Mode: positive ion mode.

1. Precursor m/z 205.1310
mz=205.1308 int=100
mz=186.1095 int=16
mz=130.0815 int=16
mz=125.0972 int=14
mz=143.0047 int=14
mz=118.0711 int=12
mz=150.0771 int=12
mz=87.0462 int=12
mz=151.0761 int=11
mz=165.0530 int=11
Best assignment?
Ion formula probably C10H18N2NaO+. This ion alone may not settle the call. Much of the strong signal is not assigned to this ion. Elutes at 308 s.

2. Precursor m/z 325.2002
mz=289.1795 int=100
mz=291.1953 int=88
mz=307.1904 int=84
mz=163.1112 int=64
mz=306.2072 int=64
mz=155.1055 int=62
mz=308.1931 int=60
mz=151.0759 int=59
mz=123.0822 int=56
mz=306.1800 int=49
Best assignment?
Ion formula probably C18H29O5+. Much of the strong signal is not assigned to this ion. Elutes at 309 s.

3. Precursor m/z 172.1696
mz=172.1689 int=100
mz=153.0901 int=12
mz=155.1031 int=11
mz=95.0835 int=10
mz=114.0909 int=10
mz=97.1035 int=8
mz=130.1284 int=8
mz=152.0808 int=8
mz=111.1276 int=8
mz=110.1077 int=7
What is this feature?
Ion formula probably C10H22NO+. Elutes at 309 s.

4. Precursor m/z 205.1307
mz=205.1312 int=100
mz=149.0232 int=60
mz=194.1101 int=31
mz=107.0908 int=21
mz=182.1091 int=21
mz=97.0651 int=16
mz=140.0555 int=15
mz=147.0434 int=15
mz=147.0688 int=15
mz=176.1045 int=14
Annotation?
Ion formula probably C10H18N2NaO+. This ion alone may not settle the call. Much of the strong signal is not assigned to this ion. Elutes at 310 s.

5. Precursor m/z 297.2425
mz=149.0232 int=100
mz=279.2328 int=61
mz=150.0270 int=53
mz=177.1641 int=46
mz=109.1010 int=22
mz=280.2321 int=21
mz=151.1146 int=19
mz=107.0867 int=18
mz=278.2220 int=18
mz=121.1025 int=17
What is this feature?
The ion is C18H33O3+. Elutes at 311 s.

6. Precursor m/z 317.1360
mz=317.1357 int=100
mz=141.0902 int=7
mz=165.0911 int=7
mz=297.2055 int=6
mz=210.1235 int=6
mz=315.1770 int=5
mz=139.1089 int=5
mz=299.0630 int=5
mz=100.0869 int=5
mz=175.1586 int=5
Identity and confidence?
Ion formula probably C16H22NaO5+. Elutes at 311 s.

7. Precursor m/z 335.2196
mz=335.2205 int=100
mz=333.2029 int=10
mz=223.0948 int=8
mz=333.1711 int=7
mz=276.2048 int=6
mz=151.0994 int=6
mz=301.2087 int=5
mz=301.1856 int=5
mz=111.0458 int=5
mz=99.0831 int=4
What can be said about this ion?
Ion formula probably C18H32NaO4+. Elutes at 312 s.

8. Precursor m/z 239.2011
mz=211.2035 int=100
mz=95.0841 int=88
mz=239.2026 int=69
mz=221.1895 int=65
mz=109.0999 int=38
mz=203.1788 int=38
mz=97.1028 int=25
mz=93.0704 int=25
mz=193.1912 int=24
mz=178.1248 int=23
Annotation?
Precursor loses H2O to 221.1895, 2 H2O to 203.1788. Small ions: 93.0704 C7H9+. Elutes at 313 s.

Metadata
Listed for the study as a whole: Homo sapiens, environmental samples
Instrument: maXis
Study design: Untargeted MS/MS of swabs from human skin (hand) and from surfaces in their homes (walls and floors of living room, bedroom, kitchen, bathroom) in Amazon cities. The design allows comparing body skin with house surfaces and surfaces between rooms and cities.
Preparation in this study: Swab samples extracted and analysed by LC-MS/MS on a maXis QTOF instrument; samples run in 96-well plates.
Material: house wall surface
Title: Amazon skin and environmental samples
